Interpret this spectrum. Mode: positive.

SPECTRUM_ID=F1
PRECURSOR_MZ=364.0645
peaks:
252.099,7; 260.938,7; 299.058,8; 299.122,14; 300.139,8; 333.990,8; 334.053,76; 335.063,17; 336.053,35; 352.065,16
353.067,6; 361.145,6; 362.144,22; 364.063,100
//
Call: Tentative composition C18H13ClFN3NaO+. Another ion of the same compound would help confirm this. Retention time: 3.0 min.

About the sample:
Source: Homo sapiens
Acquired on: maXis
Run details: run type: standard
Dataset: DrugMetabolism
Keywords: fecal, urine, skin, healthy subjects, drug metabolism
